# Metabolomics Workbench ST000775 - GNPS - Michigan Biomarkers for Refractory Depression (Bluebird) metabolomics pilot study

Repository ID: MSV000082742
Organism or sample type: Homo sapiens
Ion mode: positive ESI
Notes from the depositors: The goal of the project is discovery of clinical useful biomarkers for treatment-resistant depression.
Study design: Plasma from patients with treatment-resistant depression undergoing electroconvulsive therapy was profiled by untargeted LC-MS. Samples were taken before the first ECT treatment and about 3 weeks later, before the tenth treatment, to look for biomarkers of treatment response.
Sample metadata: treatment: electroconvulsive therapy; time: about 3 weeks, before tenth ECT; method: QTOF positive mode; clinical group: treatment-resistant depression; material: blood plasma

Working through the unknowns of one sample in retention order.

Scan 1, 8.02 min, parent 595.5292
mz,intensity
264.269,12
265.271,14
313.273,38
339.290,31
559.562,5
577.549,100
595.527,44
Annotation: Ion formula C37H71O5+; adduct and structure open. Some main peaks are unassigned, so the spectrum may be mixed.

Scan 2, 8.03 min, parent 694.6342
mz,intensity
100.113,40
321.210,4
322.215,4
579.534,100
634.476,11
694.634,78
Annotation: Best ion formula, uncertain: C43H84NO5+. Confidence 0.70.
Annotated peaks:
100.113: C6H14N+
579.534: C37H71O4+ (C6H13NO lost)
694.634: C43H84NO5+ precursor

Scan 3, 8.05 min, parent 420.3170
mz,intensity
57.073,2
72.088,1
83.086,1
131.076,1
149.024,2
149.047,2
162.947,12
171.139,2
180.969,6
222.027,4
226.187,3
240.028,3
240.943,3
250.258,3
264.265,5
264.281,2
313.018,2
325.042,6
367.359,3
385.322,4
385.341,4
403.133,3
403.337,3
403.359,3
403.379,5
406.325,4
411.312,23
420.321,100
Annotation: By mass alone: 171.139 C10H19O2+, 83.086 C6H11+. Formula: undetermined. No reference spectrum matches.

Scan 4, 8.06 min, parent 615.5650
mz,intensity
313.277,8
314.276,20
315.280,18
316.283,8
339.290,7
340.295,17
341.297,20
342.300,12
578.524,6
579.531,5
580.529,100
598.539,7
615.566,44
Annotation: Precursor loses H2O + NH3 to 580.529. Ranked ion formulas (unconfirmed): C36H75N2O5+ (score 0.81, explains 56%). If C36H75N2O5+: fragments: 598.539 C36H72NO5+, 580.529 C36H70NO4+, 342.300 C20H40NO3+, 315.280 C21H35N2+. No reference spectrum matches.

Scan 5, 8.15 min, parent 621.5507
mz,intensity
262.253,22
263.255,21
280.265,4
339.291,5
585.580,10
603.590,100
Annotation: Best ion formula, uncertain: C39H73O5+. Some main peaks are unassigned, so the spectrum may be mixed.

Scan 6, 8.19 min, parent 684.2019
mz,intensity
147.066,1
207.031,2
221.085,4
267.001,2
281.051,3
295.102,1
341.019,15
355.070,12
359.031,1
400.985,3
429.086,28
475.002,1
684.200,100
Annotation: Likely siloxane background ion. Confidence 0.95.

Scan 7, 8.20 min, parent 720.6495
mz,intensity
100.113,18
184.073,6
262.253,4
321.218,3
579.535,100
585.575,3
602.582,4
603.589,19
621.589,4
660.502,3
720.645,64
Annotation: Best ion formula, uncertain: C45H86NO5+. This scan alone may not settle the call. Confidence 0.77.
Annotated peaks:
100.113: C6H14N+
262.253: C18H32N+
579.535: C37H71O4+ (C8H15NO lost)
603.589: C44H75+ (CH11NO5 lost)
720.645: C45H86NO5+ precursor
Candidates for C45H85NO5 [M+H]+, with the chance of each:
CCCCCCCCC=CCCCCCCCC(=O)OCC(COCCN(CC)CC)OC(=O)CCCCCCCC=CCCCCCCCC (0.18)
something else (0.82)

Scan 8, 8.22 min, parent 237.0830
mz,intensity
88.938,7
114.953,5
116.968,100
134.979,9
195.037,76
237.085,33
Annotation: Likely calcium adduct ion: CaC8H21O3S+. Confidence 0.93.

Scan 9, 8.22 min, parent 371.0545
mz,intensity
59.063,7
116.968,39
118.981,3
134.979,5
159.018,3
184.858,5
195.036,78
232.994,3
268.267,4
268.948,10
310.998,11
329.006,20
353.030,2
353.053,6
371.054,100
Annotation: Likely metal adduct ion. Confidence 0.78.

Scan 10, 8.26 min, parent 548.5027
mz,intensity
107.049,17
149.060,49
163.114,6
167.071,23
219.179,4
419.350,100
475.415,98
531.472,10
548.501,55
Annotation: Likely Irganox 1076, CCCCCCCCCCCCCCCCCCOC(=O)CCc1cc(C(C)(C)C)c(O)c(C(C)(C)C)c1 or a close isomer (C35H62O3, [M+NH4]+). Likely class: Fatty Acyls. Confidence 0.77.
Annotated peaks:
107.049: C7H7O+
149.060: C9H9O2+
167.071: C9H11O3+
419.350: C27H47O3+ (C8H19N lost)
475.415: C31H55O3+ (C4H11N lost)
548.501: C35H66NO3+ precursor
Candidates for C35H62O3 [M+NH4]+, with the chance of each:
Irganox 1076, CCCCCCCCCCCCCCCCCCOC(=O)CCc1cc(C(C)(C)C)c(O)c(C(C)(C)C)c1 (0.77)
octadecyl 3-(2,3-ditert-butyl-4-hydroxyphenyl)propanoate, CCCCCCCCCCCCCCCCCCOC(=O)CCc1ccc(O)c(C(C)(C)C)c1C(C)(C)C (0.03)
something else (0.20)

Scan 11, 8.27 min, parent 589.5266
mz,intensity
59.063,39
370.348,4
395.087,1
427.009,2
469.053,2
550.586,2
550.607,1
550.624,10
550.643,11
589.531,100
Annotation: Best ion formula, uncertain: C37H69N2O3+. This ion alone may not settle the call.

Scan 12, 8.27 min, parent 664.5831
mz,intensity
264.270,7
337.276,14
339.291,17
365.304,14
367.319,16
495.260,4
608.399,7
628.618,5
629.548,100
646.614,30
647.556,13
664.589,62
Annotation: C41H78NO5+; most likely C41H74O5 as [M+NH4]+. No structure assigned. This scan alone may not settle the call. Confidence 0.72.
Annotated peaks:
264.270: C18H34N+
337.276: C21H37O3+
339.291: C21H39O3+
365.304: C23H41O3+
629.548: C41H73O4+ (H2O + NH3 lost)
664.589: C41H78NO5+ precursor

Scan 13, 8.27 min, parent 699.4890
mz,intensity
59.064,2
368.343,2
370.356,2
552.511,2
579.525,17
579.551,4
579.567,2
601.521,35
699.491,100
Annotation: Probably PA 34:0, C37H73O8P, as [M+Na]+. Confidence 0.80.
Annotated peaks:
601.521: C37H70NaO4+ (H3PO4 lost)
699.491: C37H73NaO8P+ precursor

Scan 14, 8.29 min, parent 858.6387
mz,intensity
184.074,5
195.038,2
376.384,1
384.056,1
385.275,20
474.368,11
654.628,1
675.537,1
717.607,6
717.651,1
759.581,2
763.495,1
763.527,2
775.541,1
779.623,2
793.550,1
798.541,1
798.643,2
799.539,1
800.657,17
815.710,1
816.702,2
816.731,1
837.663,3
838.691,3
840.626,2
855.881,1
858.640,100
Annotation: Best ion formula, uncertain: C51H89NO7P+. Confidence 0.67.
Annotated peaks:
184.074: C5H15NO4P+
474.368: C30H50O4+•
840.626: C51H87NO6P+ (H2O lost)
858.640: C51H89NO7P+ precursor

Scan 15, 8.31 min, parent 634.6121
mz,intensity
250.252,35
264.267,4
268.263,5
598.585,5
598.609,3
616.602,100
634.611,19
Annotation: C41H80NO3+; most likely C41H79NO3 as [M+H]+. No structure assigned. Likely class: Sphingolipids. Confidence 0.99.
Annotated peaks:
250.252: C17H32N+
268.263: C17H34NO+
616.602: C41H78NO2+ (H2O lost)
634.611: C41H80NO3+ precursor

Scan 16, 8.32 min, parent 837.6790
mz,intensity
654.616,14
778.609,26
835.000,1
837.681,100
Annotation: Probably SM 42:1;O2, C47H95N2O6P, as [M+Na]+. Confidence 0.84.
Annotated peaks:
778.609: C44H86NNaO6P+ (C3H9N lost)
837.681: C47H95N2NaO6P+ precursor

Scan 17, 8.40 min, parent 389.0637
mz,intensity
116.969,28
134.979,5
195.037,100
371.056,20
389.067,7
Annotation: The ion at 195.037 would be the monomer if this is a proton-bound dimer. Precursor loses H2O to 371.056. Formula: undetermined. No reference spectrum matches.

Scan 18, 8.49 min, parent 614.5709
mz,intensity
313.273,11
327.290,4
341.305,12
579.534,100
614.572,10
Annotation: Best ion formula, uncertain: C37H76NO5+.
Annotated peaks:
313.273: C19H37O3+
341.305: C21H41O3+
579.534: C37H71O4+ (H2O + NH3 lost)
614.572: C37H76NO5+ precursor

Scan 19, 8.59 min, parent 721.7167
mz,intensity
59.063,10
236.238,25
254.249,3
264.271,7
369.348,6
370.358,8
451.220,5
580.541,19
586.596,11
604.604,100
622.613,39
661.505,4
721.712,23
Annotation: Ranked ion formulas (unconfirmed): C46H93N2O3+ (score 0.28, explains 59%). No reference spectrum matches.
